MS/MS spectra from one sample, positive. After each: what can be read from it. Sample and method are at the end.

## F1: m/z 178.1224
(58.0653,18%) [C3H8N+] (91.0540,8%) [C7H7+ loss of C4H9NO] (95.0489,4%) [C6H7O+ loss of C5H9N] (95.0854,2%) [C7H11+ loss of C4H5NO] (105.0696,7%) [C8H9+ loss of C3H7NO] (106.0649,2%) [C7H8N+ loss of C4H8O] (118.0649,4%) [C8H8N+ loss of C3H8O] (119.0489,41%) [C8H7O+ loss of C3H9N] (119.0853,3%) [C9H11+ loss of C2H5NO] (120.0443,11%) [C7H6NO+ loss of C4H10]
(123.0439,3%) (132.0442,7%) (132.0805,14%) [C9H10N+ loss of C2H6O] (133.0645,18%) [C9H9O+ loss of C2H7N] (133.1008,3%) [C10H13+ loss of CH3NO] (135.0439,2%) (136.0757,3%) [C8H10NO+ loss of C3H6] (137.0595,4%) (138.0548,3%) (149.0594,3%)
(150.0910,9%) [C9H12NO+ loss of C2H4] (151.0751,3%) (155.9742,2%) (160.0392,4%) (160.0754,46%) (161.0593,26%) (161.0795,3%) (178.1222,100%) [C11H16NO+ (precursor)]
Identity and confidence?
Ion formula C11H16NO+; adduct and structure open. Observed at 120 s.
Chance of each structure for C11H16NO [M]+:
- 25% (2-formylphenyl)methyl-trimethylazanium, C[N+](C)(C)Cc1ccccc1C=O
- 4% trimethyl(phenacyl)azanium, C[N+](C)(C)CC(=O)c1ccccc1
- 3% (3-formylphenyl)methyl-trimethylazanium, C[N+](C)(C)Cc1cccc(C=O)c1
- 68% none of these

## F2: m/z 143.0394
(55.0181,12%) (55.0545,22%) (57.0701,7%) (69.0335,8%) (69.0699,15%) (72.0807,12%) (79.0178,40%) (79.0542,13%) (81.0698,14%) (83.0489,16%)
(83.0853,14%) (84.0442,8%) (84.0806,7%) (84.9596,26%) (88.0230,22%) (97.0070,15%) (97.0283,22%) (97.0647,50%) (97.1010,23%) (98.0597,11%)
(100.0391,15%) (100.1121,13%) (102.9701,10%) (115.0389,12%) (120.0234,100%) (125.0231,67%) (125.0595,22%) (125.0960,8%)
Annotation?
By mass alone: 98.0597 C5H8NO+, 97.0647 C6H9O+, 84.0442 C4H6NO+, 83.0489 C5H7O+, 81.0698 C6H9+, 79.0542 C6H7+, 69.0699 C5H9+, 69.0335 C4H5O+. No formula scored well. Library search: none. Observed at 129 s.

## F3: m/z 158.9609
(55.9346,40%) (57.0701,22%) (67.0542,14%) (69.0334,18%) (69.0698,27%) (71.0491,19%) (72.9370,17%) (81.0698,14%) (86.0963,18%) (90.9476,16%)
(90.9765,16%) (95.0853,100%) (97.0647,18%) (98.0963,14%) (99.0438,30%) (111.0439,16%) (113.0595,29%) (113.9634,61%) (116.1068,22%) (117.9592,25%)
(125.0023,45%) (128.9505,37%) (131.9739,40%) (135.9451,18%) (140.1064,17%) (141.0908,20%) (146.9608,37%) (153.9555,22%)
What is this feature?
Likely iron adduct ion: FeC3H5NO3+. Observed at 122 s.

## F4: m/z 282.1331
(55.0545,46%) [C4H7+] (57.0700,59%) [C4H9+] (67.0542,28%) [C5H7+] (69.0699,100%) [C5H9+] (71.0855,33%) [C5H11+] (81.0697,63%) [C6H9+] (83.0853,98%) [C6H11+] (93.0696,35%) [C7H9+] (95.0853,78%) [C7H11+] (97.1010,91%) [C7H13+]
(107.0852,29%) [C8H11+] (109.1010,50%) [C8H13+] (111.1166,49%) [C8H15+] (119.0852,24%) [C9H11+] (121.1010,40%) (133.1009,33%) [C10H13+] (135.1164,29%) [C10H15+] (147.1167,26%) [C11H15+] (149.1322,28%) [C11H17+] (161.1321,24%) [C12H17+]
(219.0646,50%) [C12H11O4+ loss of C2H9NO] (221.0777,26%) (231.0602,34%) (237.0749,89%) [C12H13O5+ loss of C2H7N] (241.0439,78%) (245.2256,43%) (258.0909,24%) (263.2364,28%)
What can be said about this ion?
C14H20NO5+; most likely C14H16O5 as [M+NH4]+. No structure assigned. Observed at 132 s.
Chance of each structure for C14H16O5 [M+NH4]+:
- 12% ethyl 4,6-dimethoxy-3-methyl-1-benzofuran-2-carboxylate, CCOC(=O)c1oc2cc(OC)cc(OC)c2c1C
- 8% CCOC(=O)c1c(C)oc2cc(OCC)c(O)cc12
- 8% ethyl 5,6-dimethoxy-2-methyl-1-benzofuran-3-carboxylate, CCOC(=O)c1c(C)oc2cc(OC)c(OC)cc12
- 72% none of these

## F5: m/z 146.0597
(55.0182,1%) (55.0544,1%) (69.0336,1%) (71.0492,1%) (72.0441,1%) (72.0807,1%) (85.0283,1%) (86.0598,1%) (91.0541,8%) [C7H7+ loss of C2HNO] (97.0075,2%)
(99.0441,1%) (100.0756,3%) (100.1119,6%) (103.0538,4%) [C8H7+ loss of HNCO] (105.0700,2%) (118.0649,27%) [C8H8N+ loss of CO] (119.0489,7%) [C8H7O+ loss of HCN] (119.0681,2%) (119.0853,3%) (122.0189,32%)
(123.0231,1%) (123.9641,1%) (124.0146,5%) (127.0388,1%) (128.0493,8%) [C9H6N+ loss of H2O] (129.0328,1%) (142.0252,1%) (146.0598,100%) [C9H8NO+ (precursor)]
Annotation?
Tentative composition C9H8NO+. Observed at 126 s.

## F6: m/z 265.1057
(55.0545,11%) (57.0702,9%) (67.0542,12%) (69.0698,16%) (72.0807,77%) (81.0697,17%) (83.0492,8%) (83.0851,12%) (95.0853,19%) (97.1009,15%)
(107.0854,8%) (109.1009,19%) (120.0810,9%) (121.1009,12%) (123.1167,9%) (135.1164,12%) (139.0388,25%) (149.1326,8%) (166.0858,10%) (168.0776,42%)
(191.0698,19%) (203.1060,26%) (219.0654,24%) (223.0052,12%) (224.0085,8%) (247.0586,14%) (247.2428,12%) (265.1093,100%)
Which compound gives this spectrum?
By mass alone: 139.0388 C7H7O3+, 135.1164 C10H15+, 123.1167 C9H15+, 120.0810 C8H10N+, 109.1009 C8H13+, 107.0854 C8H11+, 97.1009 C7H13+, 95.0853 C7H11+, 83.0851 C6H11+, 83.0492 C5H7O+, 81.0697 C6H9+, 72.0807 C4H10N+, 69.0698 C5H9+, 67.0542 C5H7+, 57.0702 C4H9+, 55.0545 C4H7+. No formula scored well. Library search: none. Observed at 130 s.

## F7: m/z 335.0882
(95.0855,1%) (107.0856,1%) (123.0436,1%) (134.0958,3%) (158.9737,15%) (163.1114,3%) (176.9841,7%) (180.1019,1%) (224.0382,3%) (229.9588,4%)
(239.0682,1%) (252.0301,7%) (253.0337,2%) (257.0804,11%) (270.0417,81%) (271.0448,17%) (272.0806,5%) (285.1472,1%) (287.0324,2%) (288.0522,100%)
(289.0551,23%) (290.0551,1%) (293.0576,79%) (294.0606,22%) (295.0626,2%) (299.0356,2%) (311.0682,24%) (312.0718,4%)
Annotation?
Likely calcium adduct ion: CaC11H21NO8+. Observed at 128 s.

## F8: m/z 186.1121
(57.0701,100%) [C4H9+] (67.0542,6%) [C5H7+] (70.0651,5%) [C4H8N+] (79.0541,5%) [C6H7+] (81.0697,16%) [C6H9+] (84.9595,4%) (85.0282,49%) [C4H5O2+] (85.0646,12%) [C5H9O+] (88.0213,4%) (93.0697,9%) [C7H9+ loss of C2H7NO3]
(95.0853,5%) [C7H11+ loss of C2H5NO3] (97.0646,4%) (102.0548,78%) [C4H8NO2+ loss of C5H8O] (102.0911,92%) [C5H12NO+ loss of C4H4O2] (103.0944,3%) (107.0853,4%) (121.0646,4%) (121.1010,14%) (123.0802,9%) [C8H11O+ loss of CH5NO2] (123.1165,7%)
(125.0595,4%) [C7H9O2+ loss of C2H7NO] (126.0628,4%) (139.0752,12%) [C8H11O2+ loss of CH5NO] (140.0793,7%) (149.0959,4%) (167.0700,5%) (167.1062,9%) (168.0731,4%)
Which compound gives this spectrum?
C9H16NO3+; most likely C9H15NO3 as [M+H]+. No structure assigned. Observed at 124 s.
Chance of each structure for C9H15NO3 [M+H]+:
- 7% CC(=O)CC(=O)NC(=O)CC(C)C (in silico)
- 6% 2-methyl-N-(3-oxobutanoyl)butanamide, CCC(C)C(=O)NC(=O)CC(C)=O
- 4% N-(3-oxobutanoyl)pentanamide, CCCCC(=O)NC(=O)CC(C)=O
- 83% none of these

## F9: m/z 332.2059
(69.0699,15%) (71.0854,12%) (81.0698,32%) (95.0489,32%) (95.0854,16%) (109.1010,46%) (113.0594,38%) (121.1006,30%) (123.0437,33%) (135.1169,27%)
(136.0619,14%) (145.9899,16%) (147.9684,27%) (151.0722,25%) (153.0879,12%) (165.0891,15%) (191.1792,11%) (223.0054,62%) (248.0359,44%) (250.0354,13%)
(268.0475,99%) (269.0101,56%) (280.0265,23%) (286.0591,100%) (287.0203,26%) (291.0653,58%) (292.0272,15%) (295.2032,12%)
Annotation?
Tentative composition C16H30NO6+. This scan alone may not settle the call. Much of the strong signal is not assigned to this ion. Observed at 127 s.

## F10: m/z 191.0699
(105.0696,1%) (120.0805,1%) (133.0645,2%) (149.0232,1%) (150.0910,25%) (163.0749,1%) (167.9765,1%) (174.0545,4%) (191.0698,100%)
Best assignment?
Ion formula C11H11O3+; adduct and structure open. This scan alone may not settle the call. Observed at 131 s.

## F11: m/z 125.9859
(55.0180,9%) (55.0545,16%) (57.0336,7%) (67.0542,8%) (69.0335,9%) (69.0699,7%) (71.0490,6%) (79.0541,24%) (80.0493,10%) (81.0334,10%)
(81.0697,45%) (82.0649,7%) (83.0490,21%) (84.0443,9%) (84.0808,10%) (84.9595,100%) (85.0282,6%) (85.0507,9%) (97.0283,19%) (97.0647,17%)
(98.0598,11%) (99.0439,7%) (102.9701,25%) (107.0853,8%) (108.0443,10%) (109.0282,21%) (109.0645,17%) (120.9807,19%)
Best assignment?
No formula scored well. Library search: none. Observed at 127 s.

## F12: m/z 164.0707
(79.0541,5%) [C6H7+ loss of C3H3NO2] (81.0697,4%) [C6H9+ loss of C3HNO2] (91.0540,7%) [C7H7+ loss of C2H3NO2] (93.0697,6%) [C7H9+ loss of C2HNO2] (94.0649,3%) [C6H8N+ loss of C3H2O2] (95.0488,5%) [C6H7O+ loss of C3H3NO] (100.0242,5%) (105.0697,12%) [C8H9+ loss of CHNO2] (107.0489,4%) [C7H7O+ loss of C2H3NO] (107.0853,4%)
(109.0647,3%) [C7H9O+ loss of C2HNO] (117.0695,6%) (119.0491,4%) [C8H7O+ loss of CH3NO] (119.0854,12%) (122.0598,4%) [C7H8NO+ loss of C2H2O] (123.0440,10%) [C7H7O2+ loss of C2H3N] (135.0800,3%) (135.0913,4%) (136.0753,6%) [C8H10NO+ loss of CO] (137.0597,3%) [C8H9O2+ loss of HCN]
(137.0957,5%) (140.0295,8%) (145.0648,3%) (146.0596,10%) [C9H8NO+ loss of H2O] (147.0436,22%) [C9H7O2+ loss of NH3] (147.0549,5%) (147.0803,6%) (164.0701,100%) [C9H10NO2+ (precursor)]
Annotation?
Tentative composition C9H10NO2+. Observed at 128 s.

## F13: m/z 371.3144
(57.0700,10%) [C4H9+ from *CCCC] (69.0698,5%) [C5H9+] (71.0854,18%) [C5H11+] (81.0700,4%) [C6H9+] (97.1009,21%) [C7H13+] (101.0597,31%) [C5H9O2+] (102.0552,5%) (111.0439,33%) [C6H7O2+] (113.0963,4%) [C7H13O+] (121.0643,5%) [C8H9O+]
(123.0804,5%) [C8H11O+] (129.0543,69%) [C6H9O3+] (137.1320,5%) [C10H17+] (141.0652,5%) (147.0648,100%) [C6H11O4+] (161.0919,5%) (238.7550,4%) (241.0437,36%) (324.9957,18%) (343.0059,10%)
What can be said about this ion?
Likely Di(2-ethylhexyl) adipate, CCCCC(CC)COC(=O)CCCCC(=O)OCC(CC)CCCC (C22H42O4, [M+H]+). Observed at 130 s.
Chance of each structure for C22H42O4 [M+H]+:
- 85% Di(2-ethylhexyl) adipate, CCCCC(CC)COC(=O)CCCCC(=O)OCC(CC)CCCC
- 15% none of these

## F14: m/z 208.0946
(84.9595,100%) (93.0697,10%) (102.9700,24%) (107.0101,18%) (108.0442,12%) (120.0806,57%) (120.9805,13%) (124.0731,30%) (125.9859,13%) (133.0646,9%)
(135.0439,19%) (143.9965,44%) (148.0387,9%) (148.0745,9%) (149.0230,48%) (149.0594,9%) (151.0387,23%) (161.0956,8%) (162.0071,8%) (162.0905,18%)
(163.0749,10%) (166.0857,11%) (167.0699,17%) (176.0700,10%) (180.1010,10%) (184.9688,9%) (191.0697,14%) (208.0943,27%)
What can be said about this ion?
Tentative composition C9H15NNaO3+. The call may need more than this one scan. Observed at 133 s.

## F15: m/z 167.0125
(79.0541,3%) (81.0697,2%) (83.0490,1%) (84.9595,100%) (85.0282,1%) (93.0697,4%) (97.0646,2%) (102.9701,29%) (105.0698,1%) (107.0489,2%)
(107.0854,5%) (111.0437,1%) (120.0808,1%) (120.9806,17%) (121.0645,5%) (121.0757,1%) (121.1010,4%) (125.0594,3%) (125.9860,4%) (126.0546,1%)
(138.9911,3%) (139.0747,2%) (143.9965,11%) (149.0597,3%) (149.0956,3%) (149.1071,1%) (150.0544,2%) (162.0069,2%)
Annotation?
Reads as inorganic or metal-containing ion. Observed at 121 s.

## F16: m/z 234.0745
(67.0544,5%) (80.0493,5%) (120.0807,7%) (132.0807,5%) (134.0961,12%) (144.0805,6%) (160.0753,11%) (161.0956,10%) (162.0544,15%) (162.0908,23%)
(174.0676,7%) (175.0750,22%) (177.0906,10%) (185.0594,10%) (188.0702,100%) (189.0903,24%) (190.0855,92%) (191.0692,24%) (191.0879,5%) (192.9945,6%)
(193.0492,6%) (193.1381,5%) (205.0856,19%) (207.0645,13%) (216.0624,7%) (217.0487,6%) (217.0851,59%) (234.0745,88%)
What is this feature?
Mass differences fit HCN to 207.0645, HNCO to 191.0692, CO2 to 190.0855, CH2O2 to 188.0702. By mass alone: 144.0805 C10H10N+, 134.0961 C9H12N+, 132.0807 C9H10N+, 120.0807 C8H10N+. No formula scored well. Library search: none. Observed at 133 s.

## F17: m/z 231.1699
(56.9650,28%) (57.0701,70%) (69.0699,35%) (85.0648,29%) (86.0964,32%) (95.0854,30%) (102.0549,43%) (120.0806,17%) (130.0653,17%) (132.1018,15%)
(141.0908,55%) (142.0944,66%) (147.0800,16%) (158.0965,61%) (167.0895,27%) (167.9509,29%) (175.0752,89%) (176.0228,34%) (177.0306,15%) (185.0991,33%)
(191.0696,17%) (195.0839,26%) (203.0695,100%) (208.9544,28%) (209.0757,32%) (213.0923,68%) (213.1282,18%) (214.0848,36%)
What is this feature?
Tentative composition C11H23N2O3+. This scan alone may not settle the call. Observed at 119 s.

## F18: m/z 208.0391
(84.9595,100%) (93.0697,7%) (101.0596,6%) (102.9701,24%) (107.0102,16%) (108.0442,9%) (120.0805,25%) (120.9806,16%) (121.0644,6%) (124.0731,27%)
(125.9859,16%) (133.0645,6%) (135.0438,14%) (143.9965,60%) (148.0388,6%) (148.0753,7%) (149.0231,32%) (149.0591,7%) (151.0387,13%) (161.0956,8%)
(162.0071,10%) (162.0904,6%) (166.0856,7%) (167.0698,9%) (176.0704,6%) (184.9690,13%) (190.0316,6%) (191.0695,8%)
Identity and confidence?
Reads as inorganic or metal-containing ion. This scan alone may not settle the call. Observed at 125 s.

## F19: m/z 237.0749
(57.0337,10%) [C3H5O+] (69.0334,34%) [C4H5O+] (81.0697,6%) [C6H9+] (99.0076,4%) [C4H3O3+] (109.0647,4%) [C7H9O+] (111.0438,11%) [C6H7O2+] (121.0645,7%) [C8H9O+] (123.0439,6%) [C7H7O2+] (135.0801,8%) [C9H11O+] (137.0595,13%) [C8H9O2+]
(139.0385,4%) [C7H7O3+ loss of C5H6O2] (147.0436,7%) [C9H7O2+ loss of C3H6O3] (149.0231,5%) [C8H5O3+ loss of C4H8O2] (150.0911,73%) (153.0543,100%) [C8H9O3+ loss of C4H4O2] (163.0751,14%) [C10H11O2+ loss of C2H2O3] (165.0544,5%) [C9H9O3+ loss of C3H4O2] (179.0699,9%) [C10H11O3+ loss of C2H2O2] (191.0699,22%) [C11H11O3+ loss of CH2O2] (192.1015,39%)
(193.0492,47%) [C10H9O4+ loss of C2H4O] (196.0966,9%) (197.0444,5%) [C9H9O5+ loss of C3H4] (197.0804,10%) (218.0892,6%) (219.0647,81%) [C12H11O4+ loss of H2O] (220.0672,5%) (237.0749,100%) [C12H13O5+ (precursor)]
What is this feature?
Tentatively Radicinin, CC=Cc1cc2c(c(=O)o1)C(=O)C(O)C(C)O2 or a related isomer (C12H12O5, [M+H]+). Observed at 119 s.
Chance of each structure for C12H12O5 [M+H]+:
- 46% Radicinin, CC=Cc1cc2c(c(=O)o1)C(=O)C(O)C(C)O2
- 12% CC=Cc1cc2c(c(=O)o1)C(=O)C(O)(CC)O2
- 42% none of these

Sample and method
Source: Alternaria
Mass spectrometer: Q Exactive
Method: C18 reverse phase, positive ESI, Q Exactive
Material: fungal culture extract
Time: 3 weeks
Extract: ethyl acetate
Study: Chemical and Genetic Fungal Diversity
